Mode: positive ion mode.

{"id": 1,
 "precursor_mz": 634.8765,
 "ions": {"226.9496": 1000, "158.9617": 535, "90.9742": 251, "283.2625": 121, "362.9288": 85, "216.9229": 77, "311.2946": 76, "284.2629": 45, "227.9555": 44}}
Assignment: Likely inorganic or metal-containing ion. RT 694 s.

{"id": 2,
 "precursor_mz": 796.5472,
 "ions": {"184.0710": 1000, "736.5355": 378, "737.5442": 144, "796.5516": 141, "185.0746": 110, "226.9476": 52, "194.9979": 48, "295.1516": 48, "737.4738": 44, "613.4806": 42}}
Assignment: Ion C44H79NO9P+, likely [M+H]+ of C44H78NO9P; structure open. RT 593 s.

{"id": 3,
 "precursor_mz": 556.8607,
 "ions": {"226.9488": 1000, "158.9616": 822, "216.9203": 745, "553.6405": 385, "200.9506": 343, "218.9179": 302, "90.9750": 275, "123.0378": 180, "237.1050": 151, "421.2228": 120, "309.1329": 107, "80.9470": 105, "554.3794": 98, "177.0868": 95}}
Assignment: Likely inorganic or metal-containing ion. RT 699 s.

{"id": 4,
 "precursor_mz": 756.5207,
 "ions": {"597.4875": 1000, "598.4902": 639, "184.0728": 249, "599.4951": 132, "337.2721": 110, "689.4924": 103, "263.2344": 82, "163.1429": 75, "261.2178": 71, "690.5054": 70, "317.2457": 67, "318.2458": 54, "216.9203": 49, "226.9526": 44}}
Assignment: Tentatively the lipid PE 36:4;O (C41H74NO9P, [M+H]+). RT 543 s.

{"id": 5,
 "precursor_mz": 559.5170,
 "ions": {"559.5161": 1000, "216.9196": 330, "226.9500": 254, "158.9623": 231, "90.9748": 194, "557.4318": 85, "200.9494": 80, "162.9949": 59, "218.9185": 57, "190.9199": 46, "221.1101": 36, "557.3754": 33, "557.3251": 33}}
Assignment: Likely inorganic or metal-containing ion. RT 674 s.

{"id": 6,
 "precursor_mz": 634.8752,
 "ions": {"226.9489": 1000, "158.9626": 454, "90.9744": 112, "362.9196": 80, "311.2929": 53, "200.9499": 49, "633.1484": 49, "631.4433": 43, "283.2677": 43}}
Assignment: Likely inorganic or metal-containing ion. RT 695 s.

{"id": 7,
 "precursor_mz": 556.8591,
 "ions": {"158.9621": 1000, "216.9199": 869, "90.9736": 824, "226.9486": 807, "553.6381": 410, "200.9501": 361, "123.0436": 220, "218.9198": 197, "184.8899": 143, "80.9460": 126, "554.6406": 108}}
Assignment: Likely inorganic or metal-containing ion. RT 700 s.

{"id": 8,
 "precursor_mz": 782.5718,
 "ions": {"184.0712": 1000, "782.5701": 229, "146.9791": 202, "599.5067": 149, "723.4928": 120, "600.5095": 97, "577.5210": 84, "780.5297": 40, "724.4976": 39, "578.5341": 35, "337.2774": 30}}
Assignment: Tentative composition C42H82NNaO8P+. Likely class: Glycerophospholipids. A better scan would help confirm this. RT 605 s.

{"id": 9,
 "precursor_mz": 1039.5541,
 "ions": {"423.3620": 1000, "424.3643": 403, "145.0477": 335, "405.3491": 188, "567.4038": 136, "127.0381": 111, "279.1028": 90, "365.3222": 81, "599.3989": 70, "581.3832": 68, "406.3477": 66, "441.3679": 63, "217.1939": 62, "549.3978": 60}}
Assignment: [M+H]+ of C53H82O20; probably 3-Rha(1-2)Ara(1-2)GluA-22-DDMP Soyasaponenol B (NMR), CC1=C(O)C(=O)CC(OC2CC(C)(C)CC3C4=CCC5C6(C)CCC(OC7OC(C(=O)O)C(O)C(O)C7OC7OCC(O)C(O)C7OC7OC(C)C(O)C(O)C7O)C(C)(CO)C6CCC5(C)C4(C)CCC23C)O1 or a near isomer. RT 368 s.
Candidates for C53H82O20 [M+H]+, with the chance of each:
  3-Rha(1-2)Ara(1-2)GluA-22-DDMP Soyasaponenol B (NMR), CC1=C(O)C(=O)CC(OC2CC(C)(C)CC3C4=CCC5C6(C)CCC(OC7OC(C(=O)O)C(O)C(O)C7OC7OCC(O)C(O)C7OC7OC(C)C(O)C(O)C7O)C(C)(CO)C6CCC5(C)C4(C)CCC23C)O1: 78%
  other: 22%

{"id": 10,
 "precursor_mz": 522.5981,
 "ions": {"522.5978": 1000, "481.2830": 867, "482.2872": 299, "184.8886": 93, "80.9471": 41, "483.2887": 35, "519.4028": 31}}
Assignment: Tentative composition C36H76N+. A better scan would help confirm this. Much of the strong signal is not assigned to this ion. RT 584 s.

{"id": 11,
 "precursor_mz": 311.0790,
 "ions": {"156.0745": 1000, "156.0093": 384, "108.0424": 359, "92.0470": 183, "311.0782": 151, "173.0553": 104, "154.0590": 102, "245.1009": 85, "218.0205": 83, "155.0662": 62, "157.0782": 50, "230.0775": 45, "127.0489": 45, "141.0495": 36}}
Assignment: [M+H]+ of C12H14N4O4S, probably Sulfadimethoxine, COc1cc(NS(=O)(=O)c2ccc(N)cc2)nc(OC)n1. Likely class: Benzene and substituted derivatives. RT 261 s.
Candidates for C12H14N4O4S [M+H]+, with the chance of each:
  Sulfadimethoxine, COc1cc(NS(=O)(=O)c2ccc(N)cc2)nc(OC)n1: 79%
  sulphamoprine, COc1cc(OC)nc(NS(=O)(=O)c2ccc(N)cc2)n1: 9%
  Sulfadoxine, COc1ncnc(NS(=O)(=O)c2ccc(N)cc2)c1OC: 5%
  other: 7%

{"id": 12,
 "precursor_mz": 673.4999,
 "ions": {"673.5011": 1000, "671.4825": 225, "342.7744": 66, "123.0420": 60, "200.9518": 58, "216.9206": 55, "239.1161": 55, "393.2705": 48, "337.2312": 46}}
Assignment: Tentative composition C41H69O7+. A better scan would help confirm this. RT 594 s.

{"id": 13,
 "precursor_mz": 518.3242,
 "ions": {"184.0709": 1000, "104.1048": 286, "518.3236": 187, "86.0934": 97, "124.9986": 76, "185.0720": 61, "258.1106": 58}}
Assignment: Ion C26H49NO7P+, likely [M+H]+ of C26H48NO7P; structure open. Likely class: Glycerophospholipids. RT 390 s.

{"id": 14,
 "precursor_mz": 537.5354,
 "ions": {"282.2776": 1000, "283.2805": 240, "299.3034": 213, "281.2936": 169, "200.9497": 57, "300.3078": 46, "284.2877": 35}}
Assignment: Tentatively N-[2-(hexadecanoylamino)ethyl]hexadecanamide, CCCCCCCCCCCCCCCC(=O)NCCNC(=O)CCCCCCCCCCCCCCC or a related isomer (C34H68N2O2, [M+H]+). Likely class: Fatty Acyls. RT 706 s.
Candidates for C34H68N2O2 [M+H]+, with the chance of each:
  N-[2-(hexadecanoylamino)ethyl]hexadecanamide, CCCCCCCCCCCCCCCC(=O)NCCNC(=O)CCCCCCCCCCCCCCC: 68%
  other: 32%

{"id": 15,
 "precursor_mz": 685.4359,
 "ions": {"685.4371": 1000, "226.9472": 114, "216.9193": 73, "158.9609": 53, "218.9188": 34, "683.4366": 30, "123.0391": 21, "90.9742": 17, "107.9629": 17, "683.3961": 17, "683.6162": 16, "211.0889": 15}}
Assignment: Ion formula C42H63NaO4P+; adduct and structure open. Another ion of the same compound would help confirm this. RT 690 s.

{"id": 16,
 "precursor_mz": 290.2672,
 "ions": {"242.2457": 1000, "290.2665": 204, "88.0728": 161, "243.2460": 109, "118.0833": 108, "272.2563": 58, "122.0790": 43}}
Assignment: Ion C16H36NO3+, likely [M+H]+ of C16H35NO3; structure open. Likely class: Organonitrogen compounds. RT 350 s.
Candidates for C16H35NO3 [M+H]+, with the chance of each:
  N,N-bis(2-hydroxyethyl)dodecan-1-amine oxide, CCCCCCCCCCCC[N+]([O-])(CCO)CCO: 46%
  other: 54%

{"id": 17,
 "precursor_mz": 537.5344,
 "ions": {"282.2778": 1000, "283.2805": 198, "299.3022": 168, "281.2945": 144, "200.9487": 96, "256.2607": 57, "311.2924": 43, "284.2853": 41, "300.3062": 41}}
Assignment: Tentatively N-[2-(hexadecanoylamino)ethyl]hexadecanamide, CCCCCCCCCCCCCCCC(=O)NCCNC(=O)CCCCCCCCCCCCCCC or a related isomer (C34H68N2O2, [M+H]+). Likely class: Fatty Acyls. RT 705 s.
Candidates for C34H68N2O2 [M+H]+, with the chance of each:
  N-[2-(hexadecanoylamino)ethyl]hexadecanamide, CCCCCCCCCCCCCCCC(=O)NCCNC(=O)CCCCCCCCCCCCCCC: 66%
  other: 34%

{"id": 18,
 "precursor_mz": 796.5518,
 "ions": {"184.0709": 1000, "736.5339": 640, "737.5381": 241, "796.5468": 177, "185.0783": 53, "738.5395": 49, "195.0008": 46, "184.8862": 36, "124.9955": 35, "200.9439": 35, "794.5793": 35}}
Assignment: Ion C44H79NO9P+, likely [M+H]+ of C44H78NO9P; structure open. A better scan would help confirm this. RT 591 s.

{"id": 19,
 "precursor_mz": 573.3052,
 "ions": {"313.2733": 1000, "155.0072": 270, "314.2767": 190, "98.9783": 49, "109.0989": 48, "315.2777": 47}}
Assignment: Likely the lipid LPI 16:0 (C25H49O12P, [M+H]+). RT 409 s.

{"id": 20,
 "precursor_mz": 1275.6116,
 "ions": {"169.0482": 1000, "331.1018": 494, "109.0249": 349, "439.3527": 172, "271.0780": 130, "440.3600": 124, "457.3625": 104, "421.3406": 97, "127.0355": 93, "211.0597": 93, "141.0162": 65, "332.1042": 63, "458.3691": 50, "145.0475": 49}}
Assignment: [M+H]+ of C61H94O28; probably Soyasaponin Af, CC(=O)OCC1OC(OC2C(O)COC(OC3C(O)C(C)(C)CC4C5=CCC6C7(C)CCC(OC8OC(C(=O)O)C(O)C(O)C8OC8OC(CO)C(O)C(O)C8O)C(C)(CO)C7CCC6(C)C5(C)CCC43C)C2O)C(OC(C)=O)C(OC(C)=O)C1OC(C)=O or a near isomer. Likely class: Organooxygen compounds. RT 334 s.
Candidates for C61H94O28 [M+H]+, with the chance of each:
  Soyasaponin Af, CC(=O)OCC1OC(OC2C(O)COC(OC3C(O)C(C)(C)CC4C5=CCC6C7(C)CCC(OC8OC(C(=O)O)C(O)C(O)C8OC8OC(CO)C(O)C(O)C8O)C(C)(CO)C7CCC6(C)C5(C)CCC43C)C2O)C(OC(C)=O)C(OC(C)=O)C1OC(C)=O: 77%
  other: 23%

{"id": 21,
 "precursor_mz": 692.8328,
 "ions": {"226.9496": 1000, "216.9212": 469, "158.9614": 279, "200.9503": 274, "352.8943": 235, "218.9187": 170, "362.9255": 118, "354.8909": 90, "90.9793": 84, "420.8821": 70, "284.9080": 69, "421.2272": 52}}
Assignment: Likely inorganic or metal-containing ion. RT 702 s.

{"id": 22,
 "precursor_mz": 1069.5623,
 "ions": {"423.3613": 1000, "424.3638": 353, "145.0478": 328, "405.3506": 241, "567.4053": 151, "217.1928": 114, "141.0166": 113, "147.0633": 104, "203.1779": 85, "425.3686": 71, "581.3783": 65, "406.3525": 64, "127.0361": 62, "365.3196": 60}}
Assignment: [M+H]+ of C54H84O21; probably Soyasaponin bg, CC1=C(O)C(=O)CC(OC2CC(C)(C)CC3C4=CCC5C6(C)CCC(OC7OC(C(=O)O)C(O)C(O)C7OC7OC(CO)C(O)C(O)C7OC7OC(C)C(O)C(O)C7O)C(C)(CO)C6CCC5(C)C4(C)CCC23C)O1 or a near isomer. RT 365 s.
Candidates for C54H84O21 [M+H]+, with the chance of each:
  Soyasaponin bg, CC1=C(O)C(=O)CC(OC2CC(C)(C)CC3C4=CCC5C6(C)CCC(OC7OC(C(=O)O)C(O)C(O)C7OC7OC(CO)C(O)C(O)C7OC7OC(C)C(O)C(O)C7O)C(C)(CO)C6CCC5(C)C4(C)CCC23C)O1: 71%
  other: 29%

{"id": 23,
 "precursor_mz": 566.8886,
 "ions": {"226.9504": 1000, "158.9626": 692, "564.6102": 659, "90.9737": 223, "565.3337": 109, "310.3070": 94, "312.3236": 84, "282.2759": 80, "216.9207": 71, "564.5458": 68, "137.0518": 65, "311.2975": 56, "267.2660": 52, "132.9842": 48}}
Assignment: Likely inorganic or metal-containing ion. RT 680 s.

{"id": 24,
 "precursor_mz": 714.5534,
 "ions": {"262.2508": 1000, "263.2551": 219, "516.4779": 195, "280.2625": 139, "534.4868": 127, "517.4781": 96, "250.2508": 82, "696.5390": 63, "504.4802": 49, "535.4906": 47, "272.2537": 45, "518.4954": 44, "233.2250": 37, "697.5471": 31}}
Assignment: Tentatively the lipid HexCer 34:2;O3 (C40H75NO9, [M+H]+). RT 588 s.

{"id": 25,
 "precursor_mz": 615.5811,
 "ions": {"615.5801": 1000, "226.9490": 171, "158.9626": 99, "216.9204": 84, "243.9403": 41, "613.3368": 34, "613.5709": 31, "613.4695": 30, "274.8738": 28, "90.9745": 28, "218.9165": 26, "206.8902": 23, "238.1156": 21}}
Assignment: Likely inorganic or metal-containing ion. RT 683 s.

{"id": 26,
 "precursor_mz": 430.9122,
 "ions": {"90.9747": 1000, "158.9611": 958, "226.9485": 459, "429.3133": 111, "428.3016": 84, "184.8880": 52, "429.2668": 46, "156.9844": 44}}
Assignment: Probably not a sample metabolite as such: salt cluster ion, C6H6O12Na7+. RT 706 s.

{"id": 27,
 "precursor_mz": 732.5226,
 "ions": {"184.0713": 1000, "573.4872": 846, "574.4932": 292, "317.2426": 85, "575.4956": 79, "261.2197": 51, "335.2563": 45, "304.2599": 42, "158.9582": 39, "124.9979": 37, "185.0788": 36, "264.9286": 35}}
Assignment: Tentative composition C39H75NO9P+. RT 566 s.

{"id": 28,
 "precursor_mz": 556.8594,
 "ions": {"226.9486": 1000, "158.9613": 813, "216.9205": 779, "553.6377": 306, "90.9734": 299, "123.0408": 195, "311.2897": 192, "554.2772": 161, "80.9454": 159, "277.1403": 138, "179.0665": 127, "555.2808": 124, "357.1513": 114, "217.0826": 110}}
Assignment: Likely inorganic or metal-containing ion. RT 676 s.

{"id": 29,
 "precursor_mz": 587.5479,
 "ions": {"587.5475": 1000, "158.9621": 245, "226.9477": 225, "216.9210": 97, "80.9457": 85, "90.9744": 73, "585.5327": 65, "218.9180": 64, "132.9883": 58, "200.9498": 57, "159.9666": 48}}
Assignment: Likely inorganic or metal-containing ion. RT 689 s.

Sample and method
Source given for the study: food metagenome
Mass spectrometer: maXis
Study design: Untargeted LC-MS/MS of peanut-based food products (peanut powder with amylase, corn-soy blends, ready-to-use supplementary food) extracted with ethanol or methanol. The design compares extraction solvents across products.
Material: corn-soy blend plus
Extract: ethanol
Method: C18 RP-UHPLC maXis positive
Dataset: Peanut powders and RUSF
Tags: food
Repository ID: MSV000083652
